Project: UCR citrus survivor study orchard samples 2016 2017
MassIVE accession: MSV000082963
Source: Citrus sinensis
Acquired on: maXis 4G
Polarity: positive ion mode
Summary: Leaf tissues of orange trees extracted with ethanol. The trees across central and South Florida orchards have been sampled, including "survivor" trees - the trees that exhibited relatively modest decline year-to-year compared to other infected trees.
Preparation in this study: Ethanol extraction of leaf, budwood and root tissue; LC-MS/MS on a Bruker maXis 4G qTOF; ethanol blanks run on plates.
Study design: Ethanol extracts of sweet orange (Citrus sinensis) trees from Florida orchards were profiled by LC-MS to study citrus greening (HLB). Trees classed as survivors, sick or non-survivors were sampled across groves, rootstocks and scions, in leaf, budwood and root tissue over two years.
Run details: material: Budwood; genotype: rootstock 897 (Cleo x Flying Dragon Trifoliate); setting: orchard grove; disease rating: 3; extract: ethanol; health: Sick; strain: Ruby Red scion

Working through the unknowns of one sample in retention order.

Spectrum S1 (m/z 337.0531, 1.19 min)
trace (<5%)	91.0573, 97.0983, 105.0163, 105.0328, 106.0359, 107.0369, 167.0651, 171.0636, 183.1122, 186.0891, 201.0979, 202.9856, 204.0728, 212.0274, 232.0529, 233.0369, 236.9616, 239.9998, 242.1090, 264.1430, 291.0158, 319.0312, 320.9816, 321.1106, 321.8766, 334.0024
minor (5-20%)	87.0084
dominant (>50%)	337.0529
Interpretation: The ion is C13H14NaO9+. This ion alone may not settle the call.

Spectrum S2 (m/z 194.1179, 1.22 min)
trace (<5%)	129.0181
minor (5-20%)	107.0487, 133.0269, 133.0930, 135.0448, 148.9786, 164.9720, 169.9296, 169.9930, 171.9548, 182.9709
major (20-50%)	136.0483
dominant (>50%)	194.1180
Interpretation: Tentative composition C11H16NO2+. This scan alone may not settle the call.

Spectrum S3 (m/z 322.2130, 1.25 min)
trace (<5%)	82.8929, 89.1143, 125.0634, 133.0848, 144.0478, 146.0312, 146.1641 [C7H20N3+], 149.0611, 156.1248, 177.1130, 178.0589, 190.0875, 199.8034, 226.1193, 235.1188, 251.1396 [C13H19N2O3+], 252.0274, 253.1331, 278.1124, 292.1755
minor (5-20%)	145.0281 [C9H5O2+], 305.1879
major (20-50%)	177.0550 [C10H9O3+], 234.1125 [C13H16NO3+]
dominant (>50%)	322.2116 [precursor]
Interpretation: Ion C17H28N3O3+, likely [M+H]+ of C17H27N3O3; structure open. This scan alone may not settle the call.
Possible structures for C17H27N3O3 [M+H]+ (probability): COc1cc(C=CC(=O)NCCCCNCCCN)ccc1O, p=0.23; COc1cc(C=CC(=O)NCCCNCCCCN)ccc1O (in silico), p=0.06; not listed, p=0.71

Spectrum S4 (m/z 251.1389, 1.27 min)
trace (<5%)	121.0263, 151.0410, 218.0518
minor (5-20%)	89.1084, 117.0906 [C6H13O2+], 120.0559, 127.0396 [C6H7O3+], 135.0479, 145.0200, 151.0711, 163.7998, 164.0409, 167.0134, 176.0686, 185.9294, 189.1951, 192.0975, 213.0535, 226.9622, 234.1107, 245.0536
dominant (>50%)	163.0388 [C9H7O3+], 251.1384 [precursor]
Interpretation: Tentatively Caffeoyl putrescin, NCCCCNC(=O)C=Cc1ccc(O)c(O)c1 or a related isomer (C13H18N2O3, [M+H]+).
Possible structures for C13H18N2O3 [M+H]+ (probability): Caffeoyl putrescin, NCCCCNC(=O)C=Cc1ccc(O)c(O)c1, p=0.46; NCCCCNC(=O)C=Cc1ccc(O)cc1O (in silico), p=0.03; not listed, p=0.51

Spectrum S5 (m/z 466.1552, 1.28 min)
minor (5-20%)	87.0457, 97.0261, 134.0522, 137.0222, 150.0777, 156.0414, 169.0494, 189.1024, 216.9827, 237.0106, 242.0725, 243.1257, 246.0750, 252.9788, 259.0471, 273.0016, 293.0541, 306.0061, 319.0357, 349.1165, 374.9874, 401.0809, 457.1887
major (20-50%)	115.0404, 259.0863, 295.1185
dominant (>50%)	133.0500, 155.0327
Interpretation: Ion C18H28NO13+, likely [M+NH4]+ of C18H24O13; structure open.

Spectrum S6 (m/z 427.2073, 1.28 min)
trace (<5%)	146.0309, 149.0633, 294.0463
minor (5-20%)	145.0284 [C9H5O2+], 178.0553, 248.1293, 265.1507, 425.1153
dominant (>50%)	177.0552 [C10H9O3+], 427.2068 [precursor]
Interpretation: Ion C20H31N2O8+, likely [M+H]+ of C20H30N2O8; structure open. This scan alone may not settle the call.
Possible structures for C20H30N2O8 [M+H]+ (probability): COc1cc(C=CC(=O)NCCCCNCC(=O)C(O)C(O)C(O)CO)ccc1O (in silico), p=0.17; not listed, p=0.83

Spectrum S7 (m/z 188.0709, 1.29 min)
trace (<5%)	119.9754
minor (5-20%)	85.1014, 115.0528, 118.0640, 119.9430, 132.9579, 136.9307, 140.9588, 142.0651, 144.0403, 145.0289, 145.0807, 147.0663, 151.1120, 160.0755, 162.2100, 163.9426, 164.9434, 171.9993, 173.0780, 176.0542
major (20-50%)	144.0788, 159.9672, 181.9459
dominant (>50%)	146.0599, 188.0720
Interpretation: Precursor loses C2H2O to 146.0599, CH2O2 to 142.0651. Fragments with one fitting formula: 147.0663 C7H7N4+, 142.0651 C10H8N+.

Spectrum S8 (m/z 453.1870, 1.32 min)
trace (<5%)	128.0427, 133.0383, 140.0691, 141.0975, 145.0514, 160.1001, 161.0817, 179.0555 [C6H11O6+], 202.0872, 202.9862, 210.0851, 211.0348 [C8H7N2O5+], 239.0048, 239.8738, 265.0081, 277.1088, 282.0395, 293.1066, 295.0123, 296.1070, 301.0200, 367.1848 [C18H27N2O6+], 371.0464, 373.1348, 410.0098
minor (5-20%)	205.1332 [C12H17N2O+]
major (20-50%)	160.0753 [C10H10NO+]
dominant (>50%)	453.1866 [precursor]
Interpretation: Ion C21H29N2O9+, likely [M+H]+ of C21H28N2O9; structure open. This scan alone may not settle the call.
Possible structures for C21H28N2O9 [M+H]+ (probability): CN(C)CCc1c[nH]c2ccc(OC3OC(COC(=O)CC(=O)O)C(O)C(O)C3O)cc12 (in silico), p=0.10; CN(C)CCc1c[nH]c2cccc(OC3OC(COC(=O)CC(=O)O)C(O)C(O)C3O)c12 (in silico), p=0.05; not listed, p=0.85

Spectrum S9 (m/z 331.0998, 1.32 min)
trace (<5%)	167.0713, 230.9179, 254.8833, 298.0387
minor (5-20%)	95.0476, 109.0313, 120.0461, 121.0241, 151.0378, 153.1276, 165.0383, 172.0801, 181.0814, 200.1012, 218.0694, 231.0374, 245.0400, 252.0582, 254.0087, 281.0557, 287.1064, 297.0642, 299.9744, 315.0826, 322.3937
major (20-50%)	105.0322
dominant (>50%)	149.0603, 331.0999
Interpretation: Tentative composition C12H20NaO9+. This ion alone may not settle the call.

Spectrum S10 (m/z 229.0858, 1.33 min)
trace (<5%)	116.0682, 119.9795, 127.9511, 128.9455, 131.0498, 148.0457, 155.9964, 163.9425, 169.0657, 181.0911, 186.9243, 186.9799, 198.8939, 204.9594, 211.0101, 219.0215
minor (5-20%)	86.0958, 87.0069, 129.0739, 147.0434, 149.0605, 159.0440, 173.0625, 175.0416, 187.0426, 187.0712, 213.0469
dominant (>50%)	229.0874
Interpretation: Precursor loses C2H4O2 to 169.0657. Fragments with one fitting formula: 86.0958 C5H12N+. Possible markers: 86.0958 (leucine or isoleucine immonium).

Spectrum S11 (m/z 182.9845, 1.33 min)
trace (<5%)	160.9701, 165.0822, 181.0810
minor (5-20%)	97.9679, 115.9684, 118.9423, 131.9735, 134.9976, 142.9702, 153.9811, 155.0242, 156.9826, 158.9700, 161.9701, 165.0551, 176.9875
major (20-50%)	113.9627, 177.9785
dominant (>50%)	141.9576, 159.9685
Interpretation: Reads as inorganic or metal-containing ion.

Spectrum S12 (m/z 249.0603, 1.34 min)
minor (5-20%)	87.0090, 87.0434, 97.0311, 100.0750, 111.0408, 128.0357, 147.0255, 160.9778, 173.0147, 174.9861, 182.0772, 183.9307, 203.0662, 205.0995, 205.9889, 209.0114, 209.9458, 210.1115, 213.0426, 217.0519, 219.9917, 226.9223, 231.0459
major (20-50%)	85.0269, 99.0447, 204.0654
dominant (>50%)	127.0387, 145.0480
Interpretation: Ion C9H13O8+, likely [M+H]+ of C9H12O8; structure open. Much of the strong signal is not assigned to this ion.

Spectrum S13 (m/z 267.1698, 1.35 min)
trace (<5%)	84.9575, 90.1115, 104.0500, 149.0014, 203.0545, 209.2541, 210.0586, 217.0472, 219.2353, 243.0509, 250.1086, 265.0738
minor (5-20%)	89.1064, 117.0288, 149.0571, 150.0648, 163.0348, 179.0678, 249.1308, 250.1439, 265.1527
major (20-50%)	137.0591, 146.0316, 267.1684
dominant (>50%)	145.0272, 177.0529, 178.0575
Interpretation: Tentative composition C14H23N2O3+. This scan alone may not settle the call. Much of the strong signal is not assigned to this ion.

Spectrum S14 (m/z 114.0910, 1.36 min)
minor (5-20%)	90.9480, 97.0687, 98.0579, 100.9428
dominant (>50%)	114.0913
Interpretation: Tentative composition C6H12NO+. This scan alone may not settle the call.

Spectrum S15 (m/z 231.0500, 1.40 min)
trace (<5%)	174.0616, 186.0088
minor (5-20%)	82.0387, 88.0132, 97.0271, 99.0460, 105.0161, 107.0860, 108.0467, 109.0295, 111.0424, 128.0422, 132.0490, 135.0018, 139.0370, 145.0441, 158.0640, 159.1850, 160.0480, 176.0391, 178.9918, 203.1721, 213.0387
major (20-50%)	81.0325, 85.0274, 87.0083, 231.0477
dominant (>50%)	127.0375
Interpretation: The ion is C9H11O7+. This scan alone may not settle the call.

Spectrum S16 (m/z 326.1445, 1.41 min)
trace (<5%)	98.0315
minor (5-20%)	81.0347, 97.0299, 99.0411, 109.0259, 123.0226, 126.9784, 146.0552, 147.0258, 159.0273, 163.0559, 166.0496 [C8H8NO3+], 171.0294 [C7H7O5+], 189.0366, 213.0379, 237.0533, 250.0630, 267.0883, 276.0787, 291.1094, 326.1411 [precursor]
major (20-50%)	85.0290 [C4H5O2+], 127.0378 [C6H7O3+], 231.0505 [C9H11O7+]
dominant (>50%)	105.0175 [C3H5O4+], 145.0484 [C6H9O4+], 162.0538 [C9H8NO2+], 249.0604 [C9H13O8+]
Interpretation: Tentative composition C12H24NO9+. This scan alone may not settle the call.

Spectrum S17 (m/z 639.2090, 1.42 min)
trace (<5%)	95.0500, 132.0530, 147.0435, 161.9742, 222.9400, 233.0304, 251.0038, 287.1065 [C20H15O2+], 301.0408, 323.1115, 437.0984, 447.1670, 474.0778, 481.0916, 519.0406, 539.5462, 556.0350
minor (5-20%)	105.0370, 161.2056, 162.0535, 249.0612, 326.1289 [C23H18O2+•], 332.1004, 333.1097, 367.0764, 390.0105, 427.1484
dominant (>50%)	331.1000 [C12H20NaO9+]
Interpretation: Ion C24H40NaO18+, likely [2M+Na]+ of C12H20O9; structure open. This ion alone may not settle the call.

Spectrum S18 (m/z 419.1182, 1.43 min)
minor (5-20%)	99.0338, 103.0387 [C4H7O3+], 105.0218, 129.0182 [C5H5O4+], 135.0475, 141.9081, 147.0507, 158.9845, 177.0566, 180.0421 [C9H8O4+•], 183.0628, 189.0369, 199.0607 [C9H11O5+], 365.0889, 383.1027
major (20-50%)	85.0292 [C4H5O2+], 139.0399, 145.0501 [C6H9O4+], 159.0308, 163.0367, 195.0668, 213.0791, 222.0501, 231.0517, 237.0780, 279.0869 [C14H15O6+]
dominant (>50%)	127.0382 [C6H7O3+], 171.0642 [C8H11O4+]
Interpretation: Tentative composition C17H23O12+. This scan alone may not settle the call.

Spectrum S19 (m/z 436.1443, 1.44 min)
minor (5-20%)	85.0279 [C4H5O2+], 105.0193, 145.0491 [C6H9O4+], 159.0274, 163.0401, 169.0351, 177.0401, 177.0551 [C10H9O3+], 179.0706 [C10H11O3+], 193.0453, 195.0414, 214.0685, 231.0497 [C9H11O7+], 247.0733, 248.0986, 249.0600 [C9H13O8+], 279.0739, 371.0329, 397.1134, 419.1206
major (20-50%)	109.0287 [C6H5O2+], 127.0366, 147.0319, 195.0677 [C13H9NO+•], 213.0771, 266.0867 [C9H16NO8+], 383.0996
dominant (>50%)	171.0659 [C8H11O4+]
Interpretation: Tentative composition C17H26NO12+.
